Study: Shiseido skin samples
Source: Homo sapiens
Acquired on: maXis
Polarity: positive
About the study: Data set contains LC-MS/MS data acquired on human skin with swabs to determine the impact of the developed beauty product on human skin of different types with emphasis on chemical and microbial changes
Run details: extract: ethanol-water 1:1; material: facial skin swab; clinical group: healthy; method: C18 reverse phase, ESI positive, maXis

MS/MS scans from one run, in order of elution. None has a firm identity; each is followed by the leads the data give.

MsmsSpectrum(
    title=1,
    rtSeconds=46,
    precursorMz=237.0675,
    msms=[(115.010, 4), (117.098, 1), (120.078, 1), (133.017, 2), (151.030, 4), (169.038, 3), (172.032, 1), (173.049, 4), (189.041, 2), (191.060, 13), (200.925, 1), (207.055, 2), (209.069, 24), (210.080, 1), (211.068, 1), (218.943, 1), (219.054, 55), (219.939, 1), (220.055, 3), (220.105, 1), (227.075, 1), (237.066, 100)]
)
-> Ion C14H9N2O2+, likely [M+H]+ of C14H8N2O2; structure open. A better scan would help confirm this. Confidence 0.73.
Possible structures for C14H8N2O2 [M+H]+ (probability): O=c1[nH]c2cc3c4c(cccc4c2[nH]c1=O)C=C3 (0.20) | O=c1ccc2nc(O)cc3c4ccccc4n1c23 (0.08) | O=c1cccc(C#CC#Cc2cccc(=O)[nH]2)[nH]1 (0.06) | something else (0.66)
Peak assignments: m/z 191.060 C13H7N2+ loss of CH2O2 | m/z 207.055 C13H7N2O+ loss of CH2O | m/z 209.069 C13H9N2O+ loss of CO | m/z 237.066 precursor

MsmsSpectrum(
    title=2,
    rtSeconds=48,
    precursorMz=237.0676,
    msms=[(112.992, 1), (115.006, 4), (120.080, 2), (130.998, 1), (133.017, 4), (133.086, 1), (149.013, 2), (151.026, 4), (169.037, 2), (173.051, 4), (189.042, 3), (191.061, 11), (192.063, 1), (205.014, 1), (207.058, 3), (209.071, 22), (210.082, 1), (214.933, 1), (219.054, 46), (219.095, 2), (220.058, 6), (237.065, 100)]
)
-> Ion C14H9N2O2+, likely [M+H]+ of C14H8N2O2; structure open. A better scan would help confirm this. Confidence 0.82.
Possible structures for C14H8N2O2 [M+H]+ (probability): O=c1[nH]c2cc3c4c(cccc4c2[nH]c1=O)C=C3 (0.22) | O=c1ccc2nc(O)cc3c4ccccc4n1c23 (0.09) | O=c1cccc(C#CC#Cc2cccc(=O)[nH]2)[nH]1 (0.07) | something else (0.62)
Peak assignments: m/z 191.061 C13H7N2+ loss of CH2O2 | m/z 209.071 C13H9N2O+ loss of CO | m/z 237.065 precursor

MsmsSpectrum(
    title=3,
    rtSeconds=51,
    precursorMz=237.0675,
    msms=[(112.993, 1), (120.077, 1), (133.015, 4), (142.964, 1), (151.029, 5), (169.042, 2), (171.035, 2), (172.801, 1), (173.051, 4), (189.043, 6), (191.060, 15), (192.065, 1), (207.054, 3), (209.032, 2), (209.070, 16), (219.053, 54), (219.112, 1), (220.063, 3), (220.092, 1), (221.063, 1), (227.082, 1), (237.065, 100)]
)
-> Ion C14H9N2O2+, likely [M+H]+ of C14H8N2O2; structure open. A better scan would help confirm this. Confidence 0.80.
Possible structures for C14H8N2O2 [M+H]+ (probability): O=c1[nH]c2cc3c4c(cccc4c2[nH]c1=O)C=C3 (0.20) | O=c1ccc2nc(O)cc3c4ccccc4n1c23 (0.08) | O=c1cccc(C#CC#Cc2cccc(=O)[nH]2)[nH]1 (0.06) | something else (0.66)
Peak assignments: m/z 191.060 C13H7N2+ loss of CH2O2 | m/z 207.054 C13H7N2O+ loss of CH2O | m/z 209.070 C13H9N2O+ loss of CO | m/z 237.065 precursor

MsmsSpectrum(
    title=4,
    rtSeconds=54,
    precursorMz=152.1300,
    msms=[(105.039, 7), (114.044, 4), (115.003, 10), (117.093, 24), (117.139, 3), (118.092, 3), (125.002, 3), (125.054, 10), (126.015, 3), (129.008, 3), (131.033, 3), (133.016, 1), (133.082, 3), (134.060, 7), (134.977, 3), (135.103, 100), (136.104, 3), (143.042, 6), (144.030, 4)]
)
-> Ion C6H18NO3+, likely [M+NH4]+ of C6H14O3; structure open. A better scan would help confirm this. Confidence 0.70.
Possible structures for C6H14O3 [M+NH4]+ (probability): 1,1'-oxydi-2-propanol, CC(O)COCC(C)O (0.11) | poly(propylene glycol) macromolecule, CC(O)COC(C)CO (0.08) | 3-(3-hydroxypropoxy)propan-1-ol, OCCCOCCCO (0.05) | something else (0.76)
Peak assignments: m/z 135.103 C6H15O3+ loss of NH3

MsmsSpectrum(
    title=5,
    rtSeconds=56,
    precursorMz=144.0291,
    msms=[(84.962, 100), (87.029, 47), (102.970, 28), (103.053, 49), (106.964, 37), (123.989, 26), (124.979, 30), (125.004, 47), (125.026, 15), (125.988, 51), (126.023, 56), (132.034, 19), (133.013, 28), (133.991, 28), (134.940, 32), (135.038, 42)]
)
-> Reads as inorganic or metal-containing ion. A better scan would help confirm this. Confidence 0.71.

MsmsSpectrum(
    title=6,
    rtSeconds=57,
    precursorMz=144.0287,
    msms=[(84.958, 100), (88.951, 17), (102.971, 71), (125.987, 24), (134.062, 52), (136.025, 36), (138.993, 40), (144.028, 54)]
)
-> Reads as inorganic or metal-containing ion. Confidence 0.80.

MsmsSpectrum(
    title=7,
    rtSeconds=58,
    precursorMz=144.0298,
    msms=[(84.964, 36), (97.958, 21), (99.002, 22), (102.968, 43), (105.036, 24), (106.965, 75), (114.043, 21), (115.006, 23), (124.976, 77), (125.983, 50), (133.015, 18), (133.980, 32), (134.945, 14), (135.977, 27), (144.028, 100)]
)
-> Reads as inorganic or metal-containing ion. A better scan would help confirm this. Confidence 0.76.

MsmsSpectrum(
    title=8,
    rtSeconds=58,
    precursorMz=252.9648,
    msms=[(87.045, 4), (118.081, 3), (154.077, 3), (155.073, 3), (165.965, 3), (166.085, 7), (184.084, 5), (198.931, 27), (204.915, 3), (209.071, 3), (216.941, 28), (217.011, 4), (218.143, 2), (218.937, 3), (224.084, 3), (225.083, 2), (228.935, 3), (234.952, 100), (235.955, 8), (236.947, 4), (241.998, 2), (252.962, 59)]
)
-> Reads as inorganic or metal-containing ion. Confidence 0.80.

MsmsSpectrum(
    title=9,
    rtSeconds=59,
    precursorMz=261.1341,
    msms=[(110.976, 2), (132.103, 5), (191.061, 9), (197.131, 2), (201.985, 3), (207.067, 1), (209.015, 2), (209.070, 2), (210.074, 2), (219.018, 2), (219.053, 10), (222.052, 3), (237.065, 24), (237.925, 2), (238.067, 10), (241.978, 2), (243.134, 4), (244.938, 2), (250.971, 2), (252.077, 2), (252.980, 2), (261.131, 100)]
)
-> Tentative composition C10H22NaO6+. Another ion of the same compound would help confirm this.

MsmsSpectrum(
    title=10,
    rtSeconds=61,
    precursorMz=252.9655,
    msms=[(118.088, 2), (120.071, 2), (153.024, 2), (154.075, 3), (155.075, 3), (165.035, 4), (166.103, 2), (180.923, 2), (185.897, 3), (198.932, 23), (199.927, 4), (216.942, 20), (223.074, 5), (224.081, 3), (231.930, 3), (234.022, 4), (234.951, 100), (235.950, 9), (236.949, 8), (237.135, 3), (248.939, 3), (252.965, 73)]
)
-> Reads as inorganic or metal-containing ion. Confidence 0.80.

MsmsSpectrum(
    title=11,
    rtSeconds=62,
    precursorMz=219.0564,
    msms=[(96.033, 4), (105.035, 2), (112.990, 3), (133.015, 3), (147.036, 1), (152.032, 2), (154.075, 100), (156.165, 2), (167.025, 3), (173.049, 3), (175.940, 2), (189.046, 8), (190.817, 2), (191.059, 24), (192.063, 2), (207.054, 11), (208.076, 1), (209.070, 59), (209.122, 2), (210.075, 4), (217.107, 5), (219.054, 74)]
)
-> Tentative composition C14H7N2O+. Another ion of the same compound would help confirm this. Some main peaks are unassigned, so the spectrum may be mixed.

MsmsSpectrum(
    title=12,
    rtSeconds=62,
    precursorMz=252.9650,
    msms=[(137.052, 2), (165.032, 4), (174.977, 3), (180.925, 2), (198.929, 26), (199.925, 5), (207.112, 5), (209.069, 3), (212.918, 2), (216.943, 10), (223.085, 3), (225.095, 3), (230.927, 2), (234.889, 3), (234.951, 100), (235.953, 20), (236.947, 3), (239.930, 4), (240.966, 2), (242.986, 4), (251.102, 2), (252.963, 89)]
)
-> Reads as inorganic or metal-containing ion. Confidence 0.80.

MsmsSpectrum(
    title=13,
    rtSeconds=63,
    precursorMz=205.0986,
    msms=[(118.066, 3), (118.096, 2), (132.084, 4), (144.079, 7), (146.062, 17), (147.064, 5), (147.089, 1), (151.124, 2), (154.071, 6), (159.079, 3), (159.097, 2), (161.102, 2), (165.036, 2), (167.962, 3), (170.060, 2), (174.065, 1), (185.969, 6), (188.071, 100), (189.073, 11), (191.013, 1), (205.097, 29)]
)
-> [M+H]+ of C11H12N2O2, probably Tryptophan, NC(Cc1c[nH]c2ccccc12)C(=O)O. A better scan would help confirm this. Confidence 0.72.
Possible structures for C11H12N2O2 [M+H]+ (probability): Tryptophan, NC(Cc1c[nH]c2ccccc12)C(=O)O (0.72) | something else (0.28)
Peak assignments: m/z 144.079 C10H10N+ loss of CH3NO2 | m/z 188.071 C11H10NO2+ loss of NH3 | m/z 205.097 precursor

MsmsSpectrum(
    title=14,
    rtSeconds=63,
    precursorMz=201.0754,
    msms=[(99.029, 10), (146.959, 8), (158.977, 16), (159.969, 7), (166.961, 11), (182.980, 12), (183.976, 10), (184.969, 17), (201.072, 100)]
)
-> Reads as inorganic or metal-containing ion. A better scan would help confirm this. Confidence 0.78.

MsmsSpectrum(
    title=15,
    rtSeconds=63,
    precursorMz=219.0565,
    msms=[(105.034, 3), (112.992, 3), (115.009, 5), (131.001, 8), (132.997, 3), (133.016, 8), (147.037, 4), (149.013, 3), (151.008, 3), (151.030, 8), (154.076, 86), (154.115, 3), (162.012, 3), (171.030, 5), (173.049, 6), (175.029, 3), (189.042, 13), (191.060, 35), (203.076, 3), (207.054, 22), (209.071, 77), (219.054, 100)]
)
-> Likely calcium adduct ion: CaC7H15O5+. A better scan would help confirm this. Confidence 0.83.
